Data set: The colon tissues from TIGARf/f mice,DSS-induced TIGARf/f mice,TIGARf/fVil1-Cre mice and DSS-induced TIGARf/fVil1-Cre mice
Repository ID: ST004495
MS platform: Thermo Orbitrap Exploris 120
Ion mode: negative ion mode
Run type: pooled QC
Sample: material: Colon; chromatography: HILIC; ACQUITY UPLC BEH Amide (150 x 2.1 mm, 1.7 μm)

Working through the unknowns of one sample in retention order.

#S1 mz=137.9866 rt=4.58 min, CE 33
m/z = 137.987 abundance = 100 ion = C2H4NO4S- (precursor)
m/z = 80.965 abundance = 62 ion = HO3S- (loss of C2H3NO)
m/z = 79.957 abundance = 50
m/z = 93.973 abundance = 9
m/z = 119.976 abundance = 5 ion = C2H2NO3S- (loss of H2O)
ID: Tentatively 2-nitrosoethanesulfonic acid, O=NCCS(=O)(=O)O (C2H5NO4S, [M-H]-).
Structure candidates for C2H5NO4S [M-H]-, most likely first: 2-nitrosoethanesulfonic acid, O=NCCS(=O)(=O)O, p=0.67; other, p=0.33

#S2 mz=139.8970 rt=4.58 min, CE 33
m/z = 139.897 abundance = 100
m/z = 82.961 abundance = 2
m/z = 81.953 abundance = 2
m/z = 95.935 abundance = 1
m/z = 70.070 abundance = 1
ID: Likely inorganic or metal-containing ion.

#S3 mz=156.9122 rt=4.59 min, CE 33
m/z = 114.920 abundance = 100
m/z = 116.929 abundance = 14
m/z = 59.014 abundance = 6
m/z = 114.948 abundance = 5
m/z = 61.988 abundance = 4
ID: Likely inorganic or metal-containing ion.

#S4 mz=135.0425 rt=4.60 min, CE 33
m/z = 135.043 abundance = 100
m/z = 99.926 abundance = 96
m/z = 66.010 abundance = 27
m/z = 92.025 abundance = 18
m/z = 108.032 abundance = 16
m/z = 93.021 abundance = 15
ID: C4H3N6-; most likely C4H4N6 as [M-H]-. No structure assigned. The spectrum may be mixed.

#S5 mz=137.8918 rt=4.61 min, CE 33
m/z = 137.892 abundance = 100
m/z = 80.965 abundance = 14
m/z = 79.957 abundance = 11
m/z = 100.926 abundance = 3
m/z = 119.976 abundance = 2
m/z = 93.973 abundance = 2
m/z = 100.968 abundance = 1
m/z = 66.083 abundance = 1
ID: Likely inorganic or metal-containing ion. The spectrum may be mixed.

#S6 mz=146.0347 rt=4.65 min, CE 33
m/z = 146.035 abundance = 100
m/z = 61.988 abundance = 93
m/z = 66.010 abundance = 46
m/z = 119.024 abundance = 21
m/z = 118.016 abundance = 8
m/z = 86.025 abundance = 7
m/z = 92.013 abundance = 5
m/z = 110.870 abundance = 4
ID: Losses from the precursor: HCN to 119.024. Low-mass fragments fit 86.025 C3H4NO2-. No confident formula. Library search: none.

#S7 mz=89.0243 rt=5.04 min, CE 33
m/z = 89.024 abundance = 100 ion = C3H5O3- (precursor)
m/z = 71.014 abundance = 1 ion = C3H3O2- (loss of H2O)
m/z = 87.009 abundance = 1
ID: C3H5O3-; most likely C3H6O3 as [M-H]-. No structure assigned. A better scan would help confirm this.
Structure candidates for C3H6O3 [M-H]-, most likely first: Lactic acid, CC(O)C(=O)O, p=0.30; Glyceraldehyde, O=CC(O)CO, p=0.21; other, p=0.49

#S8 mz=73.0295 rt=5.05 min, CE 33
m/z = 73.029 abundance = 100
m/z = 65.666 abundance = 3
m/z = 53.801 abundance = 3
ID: The ion is C3H5O2-. Possibly formed in the source.

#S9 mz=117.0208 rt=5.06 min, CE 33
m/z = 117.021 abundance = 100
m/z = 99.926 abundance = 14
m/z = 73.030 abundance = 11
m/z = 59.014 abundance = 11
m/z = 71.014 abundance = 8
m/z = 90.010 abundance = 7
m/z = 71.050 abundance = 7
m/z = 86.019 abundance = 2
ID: Losses from the precursor: HCN to 90.010. Low-mass fragments fit 73.030 C3H5O2-, 71.014 C3H3O2-, 59.014 C2H3O2-. No confident formula. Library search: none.

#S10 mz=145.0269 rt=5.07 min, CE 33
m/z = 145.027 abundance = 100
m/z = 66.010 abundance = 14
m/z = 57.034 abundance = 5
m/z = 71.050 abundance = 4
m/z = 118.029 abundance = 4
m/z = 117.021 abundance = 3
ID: Low-mass fragments fit 57.034 C3H5O-. No confident formula. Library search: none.

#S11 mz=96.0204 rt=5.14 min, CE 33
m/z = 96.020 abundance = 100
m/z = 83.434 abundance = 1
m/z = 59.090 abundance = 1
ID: The ion is C3H2N3O-. A better scan would help confirm this.

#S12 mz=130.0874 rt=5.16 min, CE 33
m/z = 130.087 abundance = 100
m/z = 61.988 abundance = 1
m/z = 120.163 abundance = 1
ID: The ion is C6H12NO2-. A better scan would help confirm this.

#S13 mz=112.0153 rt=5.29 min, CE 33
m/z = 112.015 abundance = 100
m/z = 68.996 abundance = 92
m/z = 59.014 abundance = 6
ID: Best ion formula, uncertain: C3H2N3O2-. A better scan would help confirm this. The spectrum may be mixed.

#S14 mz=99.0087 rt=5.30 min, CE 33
m/z = 99.009 abundance = 100 ion = C4H3O3- (precursor)
m/z = 71.014 abundance = 55 ion = C3H3O2- (loss of CO)
m/z = 59.014 abundance = 13
m/z = 55.019 abundance = 6 ion = C3H3O- (loss of CO2)
m/z = 61.941 abundance = 3
ID: C4H3O3-; most likely C4H4O3 as [M-H]-. No structure assigned.

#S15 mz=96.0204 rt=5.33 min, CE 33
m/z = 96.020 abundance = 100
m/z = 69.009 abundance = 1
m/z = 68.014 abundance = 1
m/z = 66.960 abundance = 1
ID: C3H2N3O-; most likely C3H3N3O as [M-H]-. No structure assigned.

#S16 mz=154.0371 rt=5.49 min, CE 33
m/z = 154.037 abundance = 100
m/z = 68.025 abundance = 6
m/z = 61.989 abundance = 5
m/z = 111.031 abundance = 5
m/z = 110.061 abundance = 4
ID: Best ion formula, uncertain: C4H4N5O2-.

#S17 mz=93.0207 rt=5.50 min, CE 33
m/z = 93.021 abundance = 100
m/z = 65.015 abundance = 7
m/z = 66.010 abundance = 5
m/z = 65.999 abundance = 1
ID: C3HN4-; most likely C3H2N4 as [M-H]-. No structure assigned.

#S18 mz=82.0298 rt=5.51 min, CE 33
m/z = 82.029 abundance = 100
m/z = 52.019 abundance = 10 ion = C3H2N- (loss of CH2O)
m/z = 67.563 abundance = 5
ID: The ion is C4H4NO-. Another ion of the same compound would help confirm this.

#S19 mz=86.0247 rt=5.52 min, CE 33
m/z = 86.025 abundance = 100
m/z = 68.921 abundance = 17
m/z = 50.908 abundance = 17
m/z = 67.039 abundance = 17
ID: Best ion formula, uncertain: C3H4NO2-. Another ion of the same compound would help confirm this. The spectrum may be mixed.

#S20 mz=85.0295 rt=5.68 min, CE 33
m/z = 85.030 abundance = 100 ion = C4H5O2- (precursor)
m/z = 57.993 abundance = 72
m/z = 57.035 abundance = 69 ion = C3H5O- (loss of CO)
m/z = 55.019 abundance = 31 ion = C3H3O- (loss of CH2O)
m/z = 79.988 abundance = 16
ID: C4H5O2-; most likely C4H6O2 as [M-H]-. No structure assigned. The spectrum may be mixed.
Structure candidates for C4H6O2 [M-H]-, most likely first: Methacrylic acid, C=C(C)C(=O)O, p=0.31; Crotonic acid, CC=CC(=O)O, p=0.14; other, p=0.55

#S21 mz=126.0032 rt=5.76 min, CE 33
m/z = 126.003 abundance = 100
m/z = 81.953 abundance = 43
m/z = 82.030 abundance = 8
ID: Likely inorganic or metal-containing ion.

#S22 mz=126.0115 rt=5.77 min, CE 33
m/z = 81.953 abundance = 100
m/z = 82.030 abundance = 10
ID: Likely inorganic or metal-containing ion. The spectrum may be mixed.

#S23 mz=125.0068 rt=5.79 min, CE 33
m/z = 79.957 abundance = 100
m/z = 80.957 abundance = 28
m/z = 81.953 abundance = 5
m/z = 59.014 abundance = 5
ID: Likely inorganic or metal-containing ion. The spectrum may be mixed.

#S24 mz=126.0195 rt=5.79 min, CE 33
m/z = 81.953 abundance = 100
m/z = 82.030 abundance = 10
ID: Likely inorganic or metal-containing ion. The spectrum may be mixed.

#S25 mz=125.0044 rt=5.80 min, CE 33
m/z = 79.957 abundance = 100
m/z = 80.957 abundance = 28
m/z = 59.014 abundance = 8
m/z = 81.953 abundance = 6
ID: Likely inorganic or metal-containing ion. The spectrum may be mixed.

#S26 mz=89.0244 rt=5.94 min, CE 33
m/z = 89.024 abundance = 100 ion = C3H5O3- (precursor)
m/z = 59.014 abundance = 2 ion = C2H3O2- (loss of CH2O)
m/z = 71.014 abundance = 2 ion = C3H3O2- (loss of H2O)
ID: Tentatively Glyceraldehyde, O=CC(O)CO or a related isomer (C3H6O3, [M-H]-).
Structure candidates for C3H6O3 [M-H]-, most likely first: Lactic acid, CC(O)C(=O)O, p=0.30; Glyceraldehyde, O=CC(O)CO, p=0.23; other, p=0.47

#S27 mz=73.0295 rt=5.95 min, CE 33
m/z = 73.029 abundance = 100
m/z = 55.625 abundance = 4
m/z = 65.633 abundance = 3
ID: The ion is C3H5O2-. Possibly formed in the source.

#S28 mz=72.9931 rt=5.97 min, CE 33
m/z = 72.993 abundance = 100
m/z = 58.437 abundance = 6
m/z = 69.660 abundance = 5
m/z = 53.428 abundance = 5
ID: Best ion formula, uncertain: C2HO3-. Possibly formed in the source. The spectrum may be mixed.

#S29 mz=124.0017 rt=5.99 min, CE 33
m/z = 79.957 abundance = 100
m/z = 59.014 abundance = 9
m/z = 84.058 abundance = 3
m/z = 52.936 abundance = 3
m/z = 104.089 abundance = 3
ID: Likely inorganic or metal-containing ion. The spectrum may be mixed.
